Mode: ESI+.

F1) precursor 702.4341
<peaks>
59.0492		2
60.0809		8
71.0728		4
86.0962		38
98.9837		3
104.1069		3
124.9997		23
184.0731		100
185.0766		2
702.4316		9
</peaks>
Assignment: Probably PC 28:4;O2, C36H64NO10P, as [M+H]+. Retention time: 8.0 min.

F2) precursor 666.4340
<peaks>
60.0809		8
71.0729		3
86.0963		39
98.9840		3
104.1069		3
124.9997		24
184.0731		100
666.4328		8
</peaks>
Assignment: A weak lead: PC 25:1;O2, C33H64NO10P, [M+H]+. Retention time: 8.0 min.

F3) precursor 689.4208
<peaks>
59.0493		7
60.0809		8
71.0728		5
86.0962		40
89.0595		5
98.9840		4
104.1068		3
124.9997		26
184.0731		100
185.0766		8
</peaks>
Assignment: A weak lead: PS 29:3, C35H62NO10P, [M+H]+. What was isolated is the M+1 isotope of that ion. Retention time: 8.0 min.

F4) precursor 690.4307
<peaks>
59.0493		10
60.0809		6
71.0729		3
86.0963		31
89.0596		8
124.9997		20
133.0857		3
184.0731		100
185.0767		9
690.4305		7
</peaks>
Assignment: Low-mass fragments fit 89.0596 C4H9O2+, 86.0963 C5H12N+, 60.0809 C3H10N+, 59.0493 C3H7O+. Candidate ion formulas, none certain: C35H61N3NaO9+ 0.14. Retention time: 8.0 min.

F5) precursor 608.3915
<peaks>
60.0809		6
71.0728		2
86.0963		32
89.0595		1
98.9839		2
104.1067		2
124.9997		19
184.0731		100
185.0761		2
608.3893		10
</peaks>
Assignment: A weak lead: PC 22:1;O, C30H58NO9P, [M+H]+. Retention time: 8.0 min.

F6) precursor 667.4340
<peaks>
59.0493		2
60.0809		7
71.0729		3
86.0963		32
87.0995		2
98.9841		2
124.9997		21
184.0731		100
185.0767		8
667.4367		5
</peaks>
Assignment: A weak lead: PC 25:1;O2, C33H64NO10P, [M+H]+. What was isolated is the M+1 isotope of that ion. Retention time: 8.0 min.

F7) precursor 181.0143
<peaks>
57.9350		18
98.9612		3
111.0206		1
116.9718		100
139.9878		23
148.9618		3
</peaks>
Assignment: Likely inorganic or metal-containing ion. Retention time: 8.0 min.

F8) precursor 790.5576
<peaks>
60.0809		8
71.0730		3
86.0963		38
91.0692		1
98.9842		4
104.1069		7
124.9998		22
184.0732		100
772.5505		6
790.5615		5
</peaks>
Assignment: A weak lead: PC 34:2;O2, C42H80NO10P, [M+H]+. Retention time: 8.0 min.

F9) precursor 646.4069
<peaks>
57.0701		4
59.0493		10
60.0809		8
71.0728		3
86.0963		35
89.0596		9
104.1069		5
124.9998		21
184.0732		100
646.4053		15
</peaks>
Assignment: Ion formula probably C33H61NO9P+. Retention time: 8.0 min.

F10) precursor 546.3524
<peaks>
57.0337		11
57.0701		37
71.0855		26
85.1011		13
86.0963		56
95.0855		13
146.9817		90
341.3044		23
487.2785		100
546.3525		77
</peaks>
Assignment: Losses from the precursor: C3H9N to 487.2785. Ion C26H54NNaO7P+, likely [M+Na]+ of C26H54NO7P; structure open. Likely class: Glycerophospholipids. Retention time: 8.1 min.

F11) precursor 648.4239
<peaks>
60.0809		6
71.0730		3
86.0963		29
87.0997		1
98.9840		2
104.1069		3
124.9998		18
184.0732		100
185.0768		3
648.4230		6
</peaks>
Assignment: Ion formula probably C33H63NO9P+. Retention time: 8.1 min.

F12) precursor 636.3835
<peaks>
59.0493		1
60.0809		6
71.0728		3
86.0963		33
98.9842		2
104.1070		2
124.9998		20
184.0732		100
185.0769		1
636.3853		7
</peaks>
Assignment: Ion formula probably C31H59NO10P+. Retention time: 8.1 min.

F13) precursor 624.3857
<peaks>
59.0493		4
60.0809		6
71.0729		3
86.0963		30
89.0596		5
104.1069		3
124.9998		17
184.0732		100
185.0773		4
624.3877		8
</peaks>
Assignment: A weak lead: PC 22:1;O2, C30H58NO10P, [M+H]+. Retention time: 8.1 min.

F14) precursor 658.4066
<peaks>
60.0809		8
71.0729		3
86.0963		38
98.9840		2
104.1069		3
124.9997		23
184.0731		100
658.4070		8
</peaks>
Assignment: Ion formula probably C32H62NNaO9P+. Likely class: Glycerophospholipids. This ion alone may not settle the call. Retention time: 8.1 min.

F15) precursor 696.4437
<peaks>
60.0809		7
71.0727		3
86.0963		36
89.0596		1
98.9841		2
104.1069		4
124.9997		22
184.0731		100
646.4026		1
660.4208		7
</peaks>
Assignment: Low-mass fragments fit 86.0963 C5H12N+, 60.0809 C3H10N+. Candidate ion formulas, none certain: C34H67NO11P+ 0.73; C39H63NNaO8+ 0.24. Retention time: 8.1 min.

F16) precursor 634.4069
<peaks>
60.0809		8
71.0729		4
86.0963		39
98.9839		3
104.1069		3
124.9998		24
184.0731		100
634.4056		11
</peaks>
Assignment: A weak lead: PC 24:2;O, C32H60NO9P, [M+H]+. Retention time: 8.1 min.

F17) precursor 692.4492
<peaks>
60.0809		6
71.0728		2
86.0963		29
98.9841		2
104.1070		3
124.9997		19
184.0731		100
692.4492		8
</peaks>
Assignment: Ion formula probably C35H67NO10P+. Retention time: 8.1 min.

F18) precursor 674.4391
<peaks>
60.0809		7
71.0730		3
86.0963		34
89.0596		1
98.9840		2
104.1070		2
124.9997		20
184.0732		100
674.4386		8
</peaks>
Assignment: Ion formula probably C35H65NO9P+. Likely class: Glycerophospholipids. Retention time: 8.1 min.

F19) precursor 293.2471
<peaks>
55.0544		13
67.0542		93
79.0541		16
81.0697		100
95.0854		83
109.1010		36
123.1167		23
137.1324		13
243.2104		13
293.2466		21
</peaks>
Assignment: A weak lead: FA 18:3 methyl ester, C19H32O2, [M+H]+. Retention time: 8.1 min.

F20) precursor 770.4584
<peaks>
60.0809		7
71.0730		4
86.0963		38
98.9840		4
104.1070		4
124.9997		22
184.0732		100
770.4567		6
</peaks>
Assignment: Low-mass fragments fit 86.0963 C5H12N+, 60.0809 C3H10N+. Retention time: 8.1 min.

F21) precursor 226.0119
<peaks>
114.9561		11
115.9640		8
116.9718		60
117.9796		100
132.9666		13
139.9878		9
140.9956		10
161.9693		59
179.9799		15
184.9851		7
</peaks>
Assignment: Likely inorganic or metal-containing ion. Retention time: 8.1 min.

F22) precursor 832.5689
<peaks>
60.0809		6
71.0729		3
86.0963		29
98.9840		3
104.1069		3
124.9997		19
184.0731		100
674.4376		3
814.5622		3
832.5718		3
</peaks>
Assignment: Ion formula probably C44H83NO11P+. Likely class: Glycerophospholipids. Retention time: 8.1 min.

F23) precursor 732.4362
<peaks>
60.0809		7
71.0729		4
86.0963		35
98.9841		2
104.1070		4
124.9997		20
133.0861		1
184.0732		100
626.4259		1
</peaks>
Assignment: Low-mass fragments fit 86.0963 C5H12N+, 60.0809 C3H10N+. Candidate ion formulas, none certain: C37H68NO9P2+ 0.40. Retention time: 8.2 min.

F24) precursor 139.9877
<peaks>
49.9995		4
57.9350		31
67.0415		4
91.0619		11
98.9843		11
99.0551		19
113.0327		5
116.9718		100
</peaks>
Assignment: Likely inorganic or metal-containing ion. This scan alone may not settle the call. Retention time: 8.2 min.

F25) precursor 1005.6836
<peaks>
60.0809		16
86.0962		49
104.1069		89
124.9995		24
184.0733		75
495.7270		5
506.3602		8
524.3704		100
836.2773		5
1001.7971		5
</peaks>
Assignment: Low-mass fragments fit 104.1069 C5H14NO+, 86.0962 C5H12N+, 60.0809 C3H10N+. Possible markers: 104.1069 (choline). Retention time: 8.2 min.

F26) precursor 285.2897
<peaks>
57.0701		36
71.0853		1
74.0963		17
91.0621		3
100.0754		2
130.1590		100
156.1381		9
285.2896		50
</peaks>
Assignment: [M+H]+ of C17H36N2O, probably 1,1,3,3-Tetrabutylurea, CCCCN(CCCC)C(O)=[N+](CCCC)CCCC. Retention time: 8.2 min.
Chance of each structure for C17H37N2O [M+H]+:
  1,1,3,3-Tetrabutylurea, CCCCN(CCCC)C(O)=[N+](CCCC)CCCC (0.72)
  other (0.28)

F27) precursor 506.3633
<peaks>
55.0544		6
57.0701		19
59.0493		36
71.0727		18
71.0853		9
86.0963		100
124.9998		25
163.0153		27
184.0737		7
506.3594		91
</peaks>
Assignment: Low-mass fragments fit 86.0963 C5H12N+, 71.0853 C5H11+, 59.0493 C3H7O+, 57.0701 C4H9+, 55.0544 C4H7+. Retention time: 8.2 min.

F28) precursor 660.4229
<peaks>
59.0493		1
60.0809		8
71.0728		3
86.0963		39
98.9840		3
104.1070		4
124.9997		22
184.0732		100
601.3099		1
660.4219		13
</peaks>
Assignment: A weak lead: PC 26:2;O2, C34H64NO10P, [M+H-H2O]+. Retention time: 8.3 min.

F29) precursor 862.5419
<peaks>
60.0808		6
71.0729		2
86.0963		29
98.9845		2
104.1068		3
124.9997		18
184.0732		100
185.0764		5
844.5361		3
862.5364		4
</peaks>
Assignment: Low-mass fragments fit 86.0963 C5H12N+, 60.0808 C3H10N+. Retention time: 8.3 min.

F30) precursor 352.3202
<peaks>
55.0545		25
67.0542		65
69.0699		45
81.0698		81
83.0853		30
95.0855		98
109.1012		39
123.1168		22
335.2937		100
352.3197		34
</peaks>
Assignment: Losses from the precursor: NH3 to 335.2937. A weak lead: FA 22:3, C22H38O2, [M+NH4]+. Retention time: 8.3 min.

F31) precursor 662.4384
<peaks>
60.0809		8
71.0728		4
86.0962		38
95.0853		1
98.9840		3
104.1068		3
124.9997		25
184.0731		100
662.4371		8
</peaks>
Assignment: Probably PS O-28:2, C34H64NO9P, as [M+H]+. Retention time: 8.3 min.

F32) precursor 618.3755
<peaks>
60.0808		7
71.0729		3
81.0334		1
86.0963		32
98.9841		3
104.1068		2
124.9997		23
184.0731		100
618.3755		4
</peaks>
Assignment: Ion formula probably C29H58NNaO9P+. This ion alone may not settle the call. Retention time: 8.3 min.

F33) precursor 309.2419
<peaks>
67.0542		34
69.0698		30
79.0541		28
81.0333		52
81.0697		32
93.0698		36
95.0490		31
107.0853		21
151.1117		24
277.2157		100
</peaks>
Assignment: Losses from the precursor: CH4O to 277.2157. A weak lead: FA 18:3;O methyl ester, C19H32O3, [M+H]+. Retention time: 8.3 min.

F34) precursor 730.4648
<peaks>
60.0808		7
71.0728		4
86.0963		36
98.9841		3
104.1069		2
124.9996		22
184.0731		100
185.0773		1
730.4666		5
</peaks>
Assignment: Probably PC 30:4;O2, C38H69NO10P, as [M]+. Retention time: 8.3 min.

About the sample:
Species: Mus musculus
MS platform: Q Exactive
Material: blood serum
Extract: 70% methanol
Dataset: BAAT knockout mouse metabolome
